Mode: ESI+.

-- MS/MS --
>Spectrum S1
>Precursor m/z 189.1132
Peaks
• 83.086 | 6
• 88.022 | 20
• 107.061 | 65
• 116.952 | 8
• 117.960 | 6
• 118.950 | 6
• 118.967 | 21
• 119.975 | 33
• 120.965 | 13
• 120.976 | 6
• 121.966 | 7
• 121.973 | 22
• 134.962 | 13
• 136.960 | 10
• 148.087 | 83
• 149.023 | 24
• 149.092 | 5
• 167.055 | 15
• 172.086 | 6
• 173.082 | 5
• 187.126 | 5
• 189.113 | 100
Low-mass fragments fit 107.061 C6H7N2+, 83.086 C6H11+. RT 1302 s.

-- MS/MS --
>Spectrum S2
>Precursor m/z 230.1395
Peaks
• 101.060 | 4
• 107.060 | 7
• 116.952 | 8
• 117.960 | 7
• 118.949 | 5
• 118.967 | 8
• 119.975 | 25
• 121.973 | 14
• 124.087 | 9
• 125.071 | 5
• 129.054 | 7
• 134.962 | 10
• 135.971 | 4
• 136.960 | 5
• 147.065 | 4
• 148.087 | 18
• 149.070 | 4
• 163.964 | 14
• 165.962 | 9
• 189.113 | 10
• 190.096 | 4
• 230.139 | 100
Low-mass fragments fit 129.054 C6H9O3+, 124.087 C6H10N3+, 107.060 C6H7N2+, 101.060 C5H9O2+. RT 1300 s.

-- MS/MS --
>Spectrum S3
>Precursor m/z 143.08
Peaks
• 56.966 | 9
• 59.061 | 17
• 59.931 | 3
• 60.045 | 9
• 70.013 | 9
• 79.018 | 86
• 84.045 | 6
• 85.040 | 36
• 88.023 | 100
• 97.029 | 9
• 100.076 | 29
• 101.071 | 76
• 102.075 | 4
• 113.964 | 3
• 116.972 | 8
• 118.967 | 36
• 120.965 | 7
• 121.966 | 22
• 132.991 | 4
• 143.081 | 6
Low-mass fragments fit 101.071 C4H9N2O+, 100.076 C5H10NO+, 97.029 C5H5O2+, 85.040 C3H5N2O+, 84.045 C4H6NO+, 60.045 C2H6NO+, 59.061 C2H7N2+. RT 1303 s.

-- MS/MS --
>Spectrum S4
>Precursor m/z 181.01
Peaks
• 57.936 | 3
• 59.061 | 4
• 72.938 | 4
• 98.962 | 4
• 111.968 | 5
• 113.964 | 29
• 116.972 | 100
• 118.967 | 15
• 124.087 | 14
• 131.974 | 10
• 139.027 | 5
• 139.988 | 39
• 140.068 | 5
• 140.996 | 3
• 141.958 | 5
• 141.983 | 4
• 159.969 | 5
Reads as inorganic or metal-containing ion. Confidence 0.80. RT 1301 s.

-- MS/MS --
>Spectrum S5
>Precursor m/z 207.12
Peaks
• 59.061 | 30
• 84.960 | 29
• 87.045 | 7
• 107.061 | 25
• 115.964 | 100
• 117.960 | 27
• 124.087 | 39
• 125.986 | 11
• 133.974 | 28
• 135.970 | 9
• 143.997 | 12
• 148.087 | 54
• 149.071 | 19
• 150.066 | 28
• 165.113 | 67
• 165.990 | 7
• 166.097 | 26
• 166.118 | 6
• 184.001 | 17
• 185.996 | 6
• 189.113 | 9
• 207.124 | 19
Low-mass fragments fit 124.087 C6H10N3+. RT 1301 s.

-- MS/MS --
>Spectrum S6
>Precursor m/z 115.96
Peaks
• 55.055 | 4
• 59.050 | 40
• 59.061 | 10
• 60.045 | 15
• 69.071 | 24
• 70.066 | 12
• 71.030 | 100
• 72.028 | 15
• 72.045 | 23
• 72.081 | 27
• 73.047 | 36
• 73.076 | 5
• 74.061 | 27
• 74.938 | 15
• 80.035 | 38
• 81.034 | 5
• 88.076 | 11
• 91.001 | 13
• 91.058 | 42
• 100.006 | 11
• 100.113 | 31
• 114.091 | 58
No confident match or formula. RT 1302 s.

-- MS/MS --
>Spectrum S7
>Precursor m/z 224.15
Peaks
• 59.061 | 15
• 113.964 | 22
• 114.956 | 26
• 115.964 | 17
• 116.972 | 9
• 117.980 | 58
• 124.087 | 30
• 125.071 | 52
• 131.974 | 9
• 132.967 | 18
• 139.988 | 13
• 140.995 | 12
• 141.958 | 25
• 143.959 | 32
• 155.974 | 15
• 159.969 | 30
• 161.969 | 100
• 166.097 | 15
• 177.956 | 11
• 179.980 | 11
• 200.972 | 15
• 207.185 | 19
Low-mass fragments fit 125.071 C6H9N2O+, 124.087 C6H10N3+, 59.061 C2H7N2+. RT 1303 s.

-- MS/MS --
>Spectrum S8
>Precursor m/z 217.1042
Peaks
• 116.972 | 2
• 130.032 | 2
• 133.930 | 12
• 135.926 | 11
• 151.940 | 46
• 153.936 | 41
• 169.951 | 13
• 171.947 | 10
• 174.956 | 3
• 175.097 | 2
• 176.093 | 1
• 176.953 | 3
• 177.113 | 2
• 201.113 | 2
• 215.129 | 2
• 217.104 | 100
Reads as inorganic or metal-containing ion. Confidence 0.80. RT 1303 s.

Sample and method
Source: Nostoc punctiforme
Mass spectrometer: Q Exactive
Preparation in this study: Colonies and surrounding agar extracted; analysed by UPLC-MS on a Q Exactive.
This injection: genotype: pks2 knockout; extract: colony and surrounding agar; medium: BG11 agar (with nitrogen); strain: ATCC 29133 (PCC 73102)
Title: Nostoc punctiforme ATCC 29133
